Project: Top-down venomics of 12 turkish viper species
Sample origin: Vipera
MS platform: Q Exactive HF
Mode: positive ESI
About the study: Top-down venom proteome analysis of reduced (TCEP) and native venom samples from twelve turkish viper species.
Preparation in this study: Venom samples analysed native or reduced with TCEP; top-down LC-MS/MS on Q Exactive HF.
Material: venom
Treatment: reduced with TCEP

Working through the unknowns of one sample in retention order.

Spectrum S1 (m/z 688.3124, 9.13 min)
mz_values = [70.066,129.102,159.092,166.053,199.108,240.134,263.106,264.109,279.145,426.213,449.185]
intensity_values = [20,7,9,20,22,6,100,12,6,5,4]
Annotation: By mass alone: 159.092 C10H11N2+, 70.066 C4H8N+.

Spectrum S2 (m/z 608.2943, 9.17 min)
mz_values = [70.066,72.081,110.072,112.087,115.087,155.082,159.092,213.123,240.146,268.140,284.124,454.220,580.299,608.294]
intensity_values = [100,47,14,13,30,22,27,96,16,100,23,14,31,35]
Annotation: Ion C29H38N9O6+, likely [M+H]+ of C29H37N9O6; structure open. Confidence 0.84.
Assigned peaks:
  608.294: precursor
  580.299: C28H38N9O5+
  454.220: C22H28N7O4+
  284.124: C12H18N3O5+
  268.140: C11H18N5O3+
  213.123: C10H17N2O3+
  159.092: C10H11N2+
  155.082: C7H11N2O2+
  115.087: C5H11N2O+
  112.087: C5H10N3+
  110.072: C5H8N3+
  72.081: C4H10N+
  70.066: C4H8N+
Candidates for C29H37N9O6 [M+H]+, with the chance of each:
  N=C(N)NCCCC(NC(=O)C1CCC(=O)N1)C(=O)NC(Cc1c[nH]c2ccccc12)C(=O)N1CCCC1C(=O)N=CC=O (in silico) 0.10
  other 0.90

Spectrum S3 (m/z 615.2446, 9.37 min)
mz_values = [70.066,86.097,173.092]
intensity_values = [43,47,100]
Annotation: By mass alone: 173.092 C7H13N2O3+, 86.097 C5H12N+, 70.066 C4H8N+.

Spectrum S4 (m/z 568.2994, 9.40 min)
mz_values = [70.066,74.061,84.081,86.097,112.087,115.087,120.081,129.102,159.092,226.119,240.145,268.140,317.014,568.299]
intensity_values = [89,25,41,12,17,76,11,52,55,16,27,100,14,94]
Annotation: By mass alone: 159.092 C10H11N2+, 129.102 C6H13N2O+, 120.081 C8H10N+, 115.087 C5H11N2O+, 112.087 C5H10N3+, 86.097 C5H12N+, 84.081 C5H10N+, 74.061 C3H8NO+, 70.066 C4H8N+. Ranked ion formulas (unconfirmed): C29H43N3NaO7+, score 0.12.

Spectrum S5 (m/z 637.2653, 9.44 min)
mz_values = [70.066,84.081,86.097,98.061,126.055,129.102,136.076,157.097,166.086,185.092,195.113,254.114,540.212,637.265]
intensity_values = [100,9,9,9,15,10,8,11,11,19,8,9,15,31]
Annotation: By mass alone: 129.102 C6H13N2O+, 126.055 C6H8NO2+, 98.061 C5H8NO+, 86.097 C5H12N+, 84.081 C5H10N+, 70.066 C4H8N+.

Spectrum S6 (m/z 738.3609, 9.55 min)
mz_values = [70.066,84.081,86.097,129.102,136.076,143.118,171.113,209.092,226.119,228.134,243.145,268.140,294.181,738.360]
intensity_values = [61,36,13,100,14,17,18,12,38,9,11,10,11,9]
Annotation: Ion formula probably C40H48N7O7+. Confidence 0.59.
Assigned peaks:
  738.360: precursor
  294.181: C15H24N3O3+
  243.145: C10H19N4O3+
  228.134: C10H18N3O3+
  226.119: C10H16N3O3+
  209.092: C10H13N2O3+
  171.113: C8H15N2O2+
  143.118: C7H15N2O+
  136.076: C8H10NO+
  129.102: C6H13N2O+
  86.097: C5H12N+
  84.081: C5H10N+
  70.066: C4H8N+

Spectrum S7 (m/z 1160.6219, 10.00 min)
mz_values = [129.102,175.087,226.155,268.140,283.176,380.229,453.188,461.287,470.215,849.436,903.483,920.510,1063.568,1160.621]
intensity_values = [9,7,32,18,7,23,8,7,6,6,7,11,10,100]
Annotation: No confident match or formula.

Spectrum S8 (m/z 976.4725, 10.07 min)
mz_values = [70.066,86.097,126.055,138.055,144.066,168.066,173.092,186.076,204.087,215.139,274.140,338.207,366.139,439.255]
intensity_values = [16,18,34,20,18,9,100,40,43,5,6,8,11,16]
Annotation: By mass alone: 173.092 C7H13N2O3+, 144.066 C6H10NO3+, 126.055 C6H8NO2+, 86.097 C5H12N+, 70.066 C4H8N+.

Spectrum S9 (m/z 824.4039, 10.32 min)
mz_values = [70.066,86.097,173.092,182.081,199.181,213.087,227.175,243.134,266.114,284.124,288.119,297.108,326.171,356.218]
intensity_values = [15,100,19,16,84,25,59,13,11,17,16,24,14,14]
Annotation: By mass alone: 173.092 C7H13N2O3+, 86.097 C5H12N+, 70.066 C4H8N+.

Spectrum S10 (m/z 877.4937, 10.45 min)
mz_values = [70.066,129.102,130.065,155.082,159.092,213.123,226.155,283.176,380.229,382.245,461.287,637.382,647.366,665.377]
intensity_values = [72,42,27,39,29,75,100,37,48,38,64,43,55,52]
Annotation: By mass alone: 159.092 C10H11N2+, 130.065 C9H8N+, 70.066 C4H8N+.

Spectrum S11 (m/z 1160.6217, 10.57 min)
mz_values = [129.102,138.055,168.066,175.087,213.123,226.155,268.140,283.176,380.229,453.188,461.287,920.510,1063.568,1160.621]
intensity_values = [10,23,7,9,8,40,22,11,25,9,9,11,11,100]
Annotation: Unassigned.

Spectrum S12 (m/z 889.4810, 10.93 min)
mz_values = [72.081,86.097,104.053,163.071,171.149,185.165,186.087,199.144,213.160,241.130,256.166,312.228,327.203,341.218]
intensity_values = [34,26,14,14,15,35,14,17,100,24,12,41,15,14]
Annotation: Ion C38H69N10O12S+, likely [M+H]+ of C38H68N10O12S; structure open. Confidence 0.82.
Assigned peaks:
  312.228: C16H30N3O3+
  256.166: C12H22N3O3+
  213.160: C11H21N2O2+
  199.144: C10H19N2O2+
  186.087: C7H12N3O3+
  185.165: C10H21N2O+
  171.149: C9H19N2O+
  163.071: C5H11N2O4+
  104.053: C4H10NS+
  86.097: C5H12N+
  72.081: C4H10N+

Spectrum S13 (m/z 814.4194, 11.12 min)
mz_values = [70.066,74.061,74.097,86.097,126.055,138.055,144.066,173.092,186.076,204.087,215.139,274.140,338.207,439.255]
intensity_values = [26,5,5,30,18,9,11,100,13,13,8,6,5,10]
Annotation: By mass alone: 173.092 C7H13N2O3+, 144.066 C6H10NO3+, 126.055 C6H8NO2+, 86.097 C5H12N+, 70.066 C4H8N+.

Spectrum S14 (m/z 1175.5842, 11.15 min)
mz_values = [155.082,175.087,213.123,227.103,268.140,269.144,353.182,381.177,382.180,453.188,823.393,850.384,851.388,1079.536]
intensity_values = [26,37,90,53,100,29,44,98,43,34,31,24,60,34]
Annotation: Not annotated.

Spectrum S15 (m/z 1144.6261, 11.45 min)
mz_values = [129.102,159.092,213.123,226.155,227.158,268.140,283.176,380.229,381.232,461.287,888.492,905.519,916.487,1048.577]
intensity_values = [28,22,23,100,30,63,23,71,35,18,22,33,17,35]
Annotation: Ion formula probably C55H82N15O12+. Confidence 0.59.
Assigned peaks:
  1048.577: C54H74N13O9+
  226.155: C11H20N3O2+
  213.123: C10H17N2O3+
  159.092: C10H11N2+
  129.102: C6H13N2O+

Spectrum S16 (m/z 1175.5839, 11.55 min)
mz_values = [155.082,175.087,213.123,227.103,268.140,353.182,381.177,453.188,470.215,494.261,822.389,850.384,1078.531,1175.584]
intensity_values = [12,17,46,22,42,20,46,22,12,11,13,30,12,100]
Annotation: No annotation.

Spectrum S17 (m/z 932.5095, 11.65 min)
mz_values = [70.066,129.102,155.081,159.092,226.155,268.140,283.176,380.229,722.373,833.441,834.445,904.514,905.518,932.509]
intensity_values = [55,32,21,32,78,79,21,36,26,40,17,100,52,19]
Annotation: Ion C45H66N13O9+, likely [M+H]+ of C45H65N13O9; structure open. Confidence 0.77.
Assigned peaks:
  932.509: precursor
  904.514: C44H66N13O8+
  833.441: C40H57N12O8+
  226.155: C11H20N3O2+
  159.092: C10H11N2+
  155.081: C7H11N2O2+
  129.102: C6H13N2O+
  70.066: C4H8N+

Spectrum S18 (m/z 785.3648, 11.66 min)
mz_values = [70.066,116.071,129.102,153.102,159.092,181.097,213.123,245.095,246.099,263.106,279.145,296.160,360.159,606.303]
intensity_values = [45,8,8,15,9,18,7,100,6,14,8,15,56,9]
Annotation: By mass alone: 159.092 C10H11N2+, 129.102 C6H13N2O+, 116.071 C5H10NO2+, 70.066 C4H8N+.

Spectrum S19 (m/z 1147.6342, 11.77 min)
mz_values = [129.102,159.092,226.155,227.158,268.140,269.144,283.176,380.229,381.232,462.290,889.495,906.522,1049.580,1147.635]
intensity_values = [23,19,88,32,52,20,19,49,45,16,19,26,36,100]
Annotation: By mass alone: 159.092 C10H11N2+.

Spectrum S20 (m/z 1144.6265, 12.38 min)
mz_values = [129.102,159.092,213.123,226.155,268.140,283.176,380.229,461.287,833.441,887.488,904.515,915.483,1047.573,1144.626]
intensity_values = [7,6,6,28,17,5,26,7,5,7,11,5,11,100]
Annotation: Ion formula probably C55H82N15O12+. Confidence 0.59.
Assigned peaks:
  1144.626: precursor
  1047.573: C50H75N14O11+
  226.155: C11H20N3O2+
  213.123: C10H17N2O3+
  159.092: C10H11N2+
  129.102: C6H13N2O+

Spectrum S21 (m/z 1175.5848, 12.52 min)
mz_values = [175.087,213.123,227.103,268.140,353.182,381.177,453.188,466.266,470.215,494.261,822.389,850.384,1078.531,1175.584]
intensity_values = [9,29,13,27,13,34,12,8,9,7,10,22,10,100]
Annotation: No annotation.

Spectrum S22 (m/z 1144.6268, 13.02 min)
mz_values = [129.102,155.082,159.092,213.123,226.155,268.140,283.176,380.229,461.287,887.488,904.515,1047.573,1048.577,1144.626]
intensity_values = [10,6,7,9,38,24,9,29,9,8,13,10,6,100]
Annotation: Ion formula probably C55H82N15O12+. Confidence 0.59.
Assigned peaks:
  1144.626: precursor
  1048.577: C54H74N13O9+
  1047.573: C50H75N14O11+
  226.155: C11H20N3O2+
  213.123: C10H17N2O3+
  159.092: C10H11N2+
  155.082: C7H11N2O2+
  129.102: C6H13N2O+

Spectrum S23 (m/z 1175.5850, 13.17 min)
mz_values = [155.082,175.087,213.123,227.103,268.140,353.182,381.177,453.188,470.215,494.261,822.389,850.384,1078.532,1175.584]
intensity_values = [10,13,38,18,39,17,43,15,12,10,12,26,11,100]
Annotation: No confident match or formula.

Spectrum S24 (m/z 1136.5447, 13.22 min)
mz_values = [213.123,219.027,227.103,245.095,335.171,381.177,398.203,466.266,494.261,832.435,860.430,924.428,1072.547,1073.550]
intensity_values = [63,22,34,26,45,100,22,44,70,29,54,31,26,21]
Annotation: No confident match or formula.

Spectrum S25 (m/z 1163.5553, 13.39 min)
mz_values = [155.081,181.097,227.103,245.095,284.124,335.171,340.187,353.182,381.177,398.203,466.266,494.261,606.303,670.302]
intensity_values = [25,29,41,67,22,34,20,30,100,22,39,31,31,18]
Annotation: No annotation.

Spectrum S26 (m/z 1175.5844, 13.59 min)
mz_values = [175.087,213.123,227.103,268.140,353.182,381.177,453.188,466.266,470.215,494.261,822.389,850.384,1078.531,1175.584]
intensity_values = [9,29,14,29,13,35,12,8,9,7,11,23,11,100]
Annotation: Not annotated.

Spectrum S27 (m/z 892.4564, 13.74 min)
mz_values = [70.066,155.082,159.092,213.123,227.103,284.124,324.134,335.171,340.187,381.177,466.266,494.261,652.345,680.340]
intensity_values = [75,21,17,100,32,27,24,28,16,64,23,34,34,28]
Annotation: Ion C44H62N9O11+, likely [M+H]+ of C44H61N9O11; structure open. Confidence 0.81.
Assigned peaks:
  340.187: C16H26N3O5+
  324.134: C18H18N3O3+
  284.124: C12H18N3O5+
  227.103: C10H15N2O4+
  213.123: C10H17N2O3+
  159.092: C10H11N2+
  155.082: C7H11N2O2+
  70.066: C4H8N+

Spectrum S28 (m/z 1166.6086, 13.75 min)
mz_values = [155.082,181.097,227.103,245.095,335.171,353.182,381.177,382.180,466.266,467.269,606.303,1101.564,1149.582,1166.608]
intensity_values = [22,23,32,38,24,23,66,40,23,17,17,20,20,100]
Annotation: Unassigned.

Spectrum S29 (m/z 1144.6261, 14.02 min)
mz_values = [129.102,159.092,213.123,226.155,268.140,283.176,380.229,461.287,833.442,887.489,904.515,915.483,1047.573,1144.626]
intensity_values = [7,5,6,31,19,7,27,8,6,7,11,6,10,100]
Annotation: Ion formula probably C55H82N15O12+. Confidence 0.59.
Assigned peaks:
  1144.626: precursor
  1047.573: C50H75N14O11+
  226.155: C11H20N3O2+
  213.123: C10H17N2O3+
  159.092: C10H11N2+
  129.102: C6H13N2O+
